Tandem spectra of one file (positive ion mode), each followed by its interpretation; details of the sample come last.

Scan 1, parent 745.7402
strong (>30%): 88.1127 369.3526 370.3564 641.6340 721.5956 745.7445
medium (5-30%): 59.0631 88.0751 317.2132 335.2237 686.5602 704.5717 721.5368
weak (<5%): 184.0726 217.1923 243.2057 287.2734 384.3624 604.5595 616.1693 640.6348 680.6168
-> Low-mass fragments fit 88.1127 C5H14N+, 88.0751 C4H10NO+. tR 560 s.

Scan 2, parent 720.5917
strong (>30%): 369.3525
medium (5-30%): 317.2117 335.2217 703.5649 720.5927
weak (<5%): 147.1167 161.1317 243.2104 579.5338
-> Tentatively CCCCCC(O)C=CC1C(=O)C=CC1CC=CCCCC(=O)OC1CCC2(C)C(=CCC3C2CCC2(C)C(C(C)CCCC(C)C)CCC32)C1 (C47H74O4, [M+NH4]+). tR 531 s.
Possible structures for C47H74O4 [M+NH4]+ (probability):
CCCCCC(O)C=CC1C(=O)C=CC1CC=CCCCC(=O)OC1CCC2(C)C(=CCC3C2CCC2(C)C(C(C)CCCC(C)C)CCC32)C1 (0.62)
not listed (0.38)
Peak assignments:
m/z 317.2117 C20H29O3+
m/z 335.2217 C20H31O4+
m/z 369.3525 C27H45+
m/z 703.5649 C47H75O4+ loss of NH3
m/z 720.5927 C47H78NO4+ (precursor)

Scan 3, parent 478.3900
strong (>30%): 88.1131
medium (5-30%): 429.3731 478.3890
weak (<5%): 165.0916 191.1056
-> Best ion formula, uncertain: C29H52NO4+. tR 535 s.
Peak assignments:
m/z 88.1131 C5H14N+
m/z 478.3890 C29H52NO4+ (precursor)

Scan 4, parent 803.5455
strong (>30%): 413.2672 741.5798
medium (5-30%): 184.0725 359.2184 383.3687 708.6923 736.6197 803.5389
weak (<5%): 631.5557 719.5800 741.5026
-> Best ion formula, uncertain: C48H76NaO8+. A better scan would help confirm this. tR 539 s.

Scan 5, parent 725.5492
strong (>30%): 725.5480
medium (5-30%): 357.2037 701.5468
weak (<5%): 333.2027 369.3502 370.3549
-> Best ion formula, uncertain: C47H74NaO4+. A better scan would help confirm this. tR 533 s.

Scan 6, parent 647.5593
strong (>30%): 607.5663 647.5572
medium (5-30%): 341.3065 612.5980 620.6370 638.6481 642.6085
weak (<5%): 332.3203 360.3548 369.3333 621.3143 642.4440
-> Best ion formula, uncertain: C39H76NaO5+. tR 536 s.
Peak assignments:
m/z 341.3065 C21H41O3+
m/z 647.5572 C39H76NaO5+ (precursor)

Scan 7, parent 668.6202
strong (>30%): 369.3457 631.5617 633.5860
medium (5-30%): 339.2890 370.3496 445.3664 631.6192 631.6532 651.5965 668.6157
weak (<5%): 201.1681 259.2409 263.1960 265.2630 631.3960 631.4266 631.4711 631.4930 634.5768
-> The ion is C41H82NO5+. tR 538 s.

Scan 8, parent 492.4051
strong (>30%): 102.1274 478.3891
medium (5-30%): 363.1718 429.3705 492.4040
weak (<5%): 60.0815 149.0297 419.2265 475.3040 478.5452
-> Ranked ion formulas (unconfirmed): C30H54NO4+, score 0.74. The first would be C30H53NO4 as [M+H]+. Under C30H54NO4+: fragment formulas: 478.3891 C29H52NO4+, 429.3705 C29H49O2+, 102.1274 C6H16N+. tR 535 s.

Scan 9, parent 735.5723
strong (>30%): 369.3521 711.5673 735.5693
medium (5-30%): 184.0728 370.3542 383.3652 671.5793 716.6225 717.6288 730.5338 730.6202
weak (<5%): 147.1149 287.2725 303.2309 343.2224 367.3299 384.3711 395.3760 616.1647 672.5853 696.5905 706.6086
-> Best ion formula, uncertain: C49H76NaO3+. tR 555 s.

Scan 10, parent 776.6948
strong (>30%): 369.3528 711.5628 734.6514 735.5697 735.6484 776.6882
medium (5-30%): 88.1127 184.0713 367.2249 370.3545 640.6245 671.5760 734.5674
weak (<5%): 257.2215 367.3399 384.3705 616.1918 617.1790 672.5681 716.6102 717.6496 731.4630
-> Precursor loses C3H6 to 734.6514. Low-mass fragments fit 88.1127 C5H14N+. tR 555 s.

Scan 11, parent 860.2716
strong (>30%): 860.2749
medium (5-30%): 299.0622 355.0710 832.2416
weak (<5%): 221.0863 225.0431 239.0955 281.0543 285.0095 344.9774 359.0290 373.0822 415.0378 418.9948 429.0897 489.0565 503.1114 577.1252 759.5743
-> Likely siloxane background ion. tR 541 s.

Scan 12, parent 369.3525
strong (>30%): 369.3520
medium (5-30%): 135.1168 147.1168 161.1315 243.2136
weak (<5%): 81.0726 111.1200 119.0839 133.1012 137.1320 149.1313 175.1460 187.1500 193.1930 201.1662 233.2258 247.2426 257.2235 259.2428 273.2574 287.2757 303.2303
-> Tentatively Cholesterol, CC(C)CCCC(C)C1CCC2C3CC=C4CC(O)CCC4(C)C3CCC12C or a related isomer (C27H46O, [M+H-H2O]+). A better scan would help confirm this. tR 553 s.
Peak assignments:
m/z 133.1012 C10H13+
m/z 135.1168 C10H15+
m/z 137.1320 C10H17+
m/z 147.1168 C11H15+
m/z 161.1315 C12H17+
m/z 233.2258 C17H29+
m/z 247.2426 C18H31+
m/z 259.2428 C19H31+
m/z 273.2574 C20H33+ loss of C7H12
m/z 287.2757 C21H35+ loss of C6H10
m/z 369.3520 C27H45+ (precursor)

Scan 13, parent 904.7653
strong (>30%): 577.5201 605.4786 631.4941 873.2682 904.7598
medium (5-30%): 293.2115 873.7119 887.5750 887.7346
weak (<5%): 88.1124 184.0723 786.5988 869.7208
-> The ion is C55H102NO8+. Likely class: Glycerolipids. tR 542 s.
Peak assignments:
m/z 293.2115 C18H29O3+
m/z 577.5201 C37H69O4+
m/z 605.4786 C37H65O6+
m/z 631.4941 C39H67O6+
m/z 869.7208 C55H97O7+ loss of H2O + NH3
m/z 873.7119 C54H97O8+ loss of CH5N
m/z 887.7346 C55H99O8+ loss of NH3
m/z 904.7598 C55H102NO8+ (precursor)

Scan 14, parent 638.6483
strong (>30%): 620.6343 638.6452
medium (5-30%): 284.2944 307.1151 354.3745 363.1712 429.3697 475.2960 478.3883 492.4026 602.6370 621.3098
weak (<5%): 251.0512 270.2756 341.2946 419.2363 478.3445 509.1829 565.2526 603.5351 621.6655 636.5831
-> Probably Cer 41:0;O2, C41H83NO3, as [M+H]+. tR 535 s.
Peak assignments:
m/z 284.2944 C18H38NO+
m/z 354.3745 C23H48NO+
m/z 620.6343 C41H82NO2+ loss of H2O
m/z 638.6452 C41H84NO3+ (precursor)

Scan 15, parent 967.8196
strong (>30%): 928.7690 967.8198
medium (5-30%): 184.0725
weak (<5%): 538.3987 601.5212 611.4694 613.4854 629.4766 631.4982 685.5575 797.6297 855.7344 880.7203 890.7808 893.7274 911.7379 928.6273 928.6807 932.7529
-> Best ion formula, uncertain: C57H112N2O7P+. A better scan would help confirm this. tR 553 s.

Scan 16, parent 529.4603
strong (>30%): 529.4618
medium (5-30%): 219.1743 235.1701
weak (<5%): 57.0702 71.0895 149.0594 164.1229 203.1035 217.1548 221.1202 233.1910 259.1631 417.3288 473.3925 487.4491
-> Best ion formula, uncertain: C35H61O3+. tR 540 s.
Possible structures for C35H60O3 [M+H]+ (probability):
CCCCCCCCCCCCCCCCCCOC(=O)C=Cc1cc(C(C)(C)C)c(O)c(C(C)(C)C)c1 (0.12)
not listed (0.88)
Peak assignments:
m/z 57.0702 C4H9+
m/z 149.0594 C9H9O2+
m/z 219.1743 C15H23O+
m/z 233.1910 C16H25O+
m/z 235.1701 C15H23O2+
m/z 487.4491 C33H59O2+ loss of C2H2O
m/z 529.4618 C35H61O3+ (precursor)

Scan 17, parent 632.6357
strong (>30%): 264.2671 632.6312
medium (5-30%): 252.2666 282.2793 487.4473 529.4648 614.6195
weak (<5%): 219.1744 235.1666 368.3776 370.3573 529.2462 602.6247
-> The ion is C42H82NO2+. A better scan would help confirm this. tR 540 s.
Peak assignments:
m/z 219.1744 C15H23O+
m/z 264.2671 C18H34N+
m/z 282.2793 C18H36NO+
m/z 614.6195 C42H80NO+ loss of H2O
m/z 632.6312 C42H82NO2+ (precursor)

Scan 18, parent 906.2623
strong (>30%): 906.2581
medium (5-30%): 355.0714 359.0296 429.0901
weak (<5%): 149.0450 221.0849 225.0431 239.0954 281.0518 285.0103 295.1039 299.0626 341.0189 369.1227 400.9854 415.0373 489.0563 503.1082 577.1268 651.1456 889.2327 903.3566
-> Likely siloxane background ion. tR 563 s.

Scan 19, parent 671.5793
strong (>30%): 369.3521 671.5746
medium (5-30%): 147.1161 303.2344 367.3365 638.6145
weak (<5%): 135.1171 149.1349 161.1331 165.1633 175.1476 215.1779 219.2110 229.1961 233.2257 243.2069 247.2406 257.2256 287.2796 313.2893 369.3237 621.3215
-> Probably CE 20:5, C47H74O2, as [M+H]+. tR 559 s.
Peak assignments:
m/z 147.1161 C11H15+
m/z 161.1331 C12H17+
m/z 229.1961 C17H25+
m/z 303.2344 C20H31O2+
m/z 367.3365 C27H43+
m/z 369.3521 C27H45+
m/z 671.5746 C47H75O2+ (precursor)

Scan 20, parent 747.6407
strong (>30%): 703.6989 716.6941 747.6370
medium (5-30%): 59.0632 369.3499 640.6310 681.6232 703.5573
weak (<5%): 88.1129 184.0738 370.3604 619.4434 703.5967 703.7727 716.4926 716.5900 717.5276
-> Best ion formula, uncertain: C49H83N2O3+. This ion alone may not settle the call. Some main peaks are unassigned, so the spectrum may be mixed. tR 558 s.

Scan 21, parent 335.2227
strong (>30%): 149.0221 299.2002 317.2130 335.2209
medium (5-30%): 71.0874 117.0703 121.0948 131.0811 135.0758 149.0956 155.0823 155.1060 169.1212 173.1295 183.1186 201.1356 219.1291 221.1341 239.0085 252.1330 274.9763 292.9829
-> C20H31O4+; most likely C20H30O4 as [M+H]+. No structure assigned. tR 530 s.

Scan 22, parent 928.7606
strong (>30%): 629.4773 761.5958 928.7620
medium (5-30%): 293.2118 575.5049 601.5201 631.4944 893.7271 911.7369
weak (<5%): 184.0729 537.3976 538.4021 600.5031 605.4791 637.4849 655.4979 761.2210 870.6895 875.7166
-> C57H102NO8+; most likely C57H98O8 as [M+NH4]+. No structure assigned. tR 532 s.
Peak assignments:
m/z 293.2118 C18H29O3+
m/z 575.5049 C37H67O4+
m/z 601.5201 C39H69O4+
m/z 605.4791 C37H65O6+
m/z 629.4773 C39H65O6+
m/z 631.4944 C39H67O6+
m/z 655.4979 C41H67O6+
m/z 761.5958 C46H81O8+
m/z 893.7271 C57H97O7+ loss of H2O + NH3
m/z 911.7369 C57H99O8+ loss of NH3
m/z 928.7620 C57H102NO8+ (precursor)

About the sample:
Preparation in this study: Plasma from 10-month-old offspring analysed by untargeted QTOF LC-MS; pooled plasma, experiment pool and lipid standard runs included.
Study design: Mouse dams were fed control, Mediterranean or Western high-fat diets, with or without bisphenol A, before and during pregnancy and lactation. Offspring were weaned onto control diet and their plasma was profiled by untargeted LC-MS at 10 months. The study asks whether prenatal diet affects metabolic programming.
Run type: pooled QC
Dataset: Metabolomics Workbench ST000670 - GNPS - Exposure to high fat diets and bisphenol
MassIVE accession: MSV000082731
